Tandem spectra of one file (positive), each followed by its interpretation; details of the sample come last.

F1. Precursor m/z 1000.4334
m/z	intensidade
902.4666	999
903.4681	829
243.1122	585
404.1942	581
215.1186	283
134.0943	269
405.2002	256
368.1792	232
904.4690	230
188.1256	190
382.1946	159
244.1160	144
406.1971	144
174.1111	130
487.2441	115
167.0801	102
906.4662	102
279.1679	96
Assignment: Ion C47H66N7O15S+, likely [M+H]+ of C47H65N7O15S; structure open. Observed at 4.3 min.
Annotated peaks: 215.1186: C13H15N2O+ | 902.4666: C47H64N7O11+ | 906.4662: C46H64N7O12+

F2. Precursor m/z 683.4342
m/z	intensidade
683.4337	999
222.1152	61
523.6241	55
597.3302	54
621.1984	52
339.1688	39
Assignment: Ion formula probably C35H64NaO11+. This ion alone may not settle the call. Observed at 7.4 min.

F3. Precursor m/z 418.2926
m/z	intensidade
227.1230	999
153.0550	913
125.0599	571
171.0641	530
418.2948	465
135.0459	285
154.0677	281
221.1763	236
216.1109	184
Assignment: Ion formula probably C25H40NO4+. Observed at 9.8 min.
Annotated peaks: 125.0599: C7H9O2+ | 135.0459: C8H7O2+ | 153.0550: C8H9O3+ | 171.0641: C8H11O4+ | 221.1763: C11H25O4+ | 418.2948: C25H40NO4+ (precursor)

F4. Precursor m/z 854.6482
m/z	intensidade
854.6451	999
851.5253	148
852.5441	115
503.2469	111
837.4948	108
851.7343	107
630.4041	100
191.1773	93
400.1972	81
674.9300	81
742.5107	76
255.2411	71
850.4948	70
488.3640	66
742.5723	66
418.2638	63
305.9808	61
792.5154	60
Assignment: Ion formula probably C52H88NO8+. This ion alone may not settle the call. Observed at 11.6 min.

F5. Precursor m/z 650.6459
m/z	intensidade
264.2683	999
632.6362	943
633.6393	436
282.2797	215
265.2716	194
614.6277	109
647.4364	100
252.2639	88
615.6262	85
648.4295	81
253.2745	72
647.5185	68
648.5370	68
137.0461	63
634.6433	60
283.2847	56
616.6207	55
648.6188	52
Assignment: A weak lead: Cer 42:1;O2, C42H83NO3, [M+H]+. Observed at 12.5 min.
Annotated peaks: 264.2683: C18H34N+ | 282.2797: C18H36NO+ | 614.6277: C42H80NO+ | 632.6362: C42H82NO2+

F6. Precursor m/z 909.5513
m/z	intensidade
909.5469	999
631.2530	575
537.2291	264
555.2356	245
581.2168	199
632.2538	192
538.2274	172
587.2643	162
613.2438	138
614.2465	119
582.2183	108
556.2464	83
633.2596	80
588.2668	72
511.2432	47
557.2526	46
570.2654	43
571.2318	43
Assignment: Ion formula probably C55H74N4NaO6+. Observed at 13.3 min.
Annotated peaks: 581.2168: C34H30N4NaO4+ | 613.2438: C35H34N4NaO5+ | 614.2465: C37H37NNaO6+ | 909.5469: C55H74N4NaO6+ (precursor)

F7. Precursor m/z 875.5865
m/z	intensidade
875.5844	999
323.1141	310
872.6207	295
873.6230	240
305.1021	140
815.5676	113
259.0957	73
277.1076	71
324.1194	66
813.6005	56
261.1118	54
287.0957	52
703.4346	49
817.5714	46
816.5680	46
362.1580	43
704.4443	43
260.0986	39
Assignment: Ion formula probably C48H84NaO12+. Observed at 13.5 min.
Annotated peaks: 287.0957: C9H19O10+ | 703.4346: C38H64NaO10+ | 817.5714: C46H82NaO10+ | 875.5844: C48H84NaO12+ (precursor)

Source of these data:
Sample origin: Cyanobacteria
Acquired on: maXis
Preparation in this study: Crude extracts of field-collected cyanobacteria analysed by LC-MS/MS on a Bruker maXis instrument.
This injection: material: field-collected marine cyanobacteria crude extract; method: maXis LC-MS/MS
Dataset: Marine Cyanobacteria of Panamanian and Red Sea Origin
Accession: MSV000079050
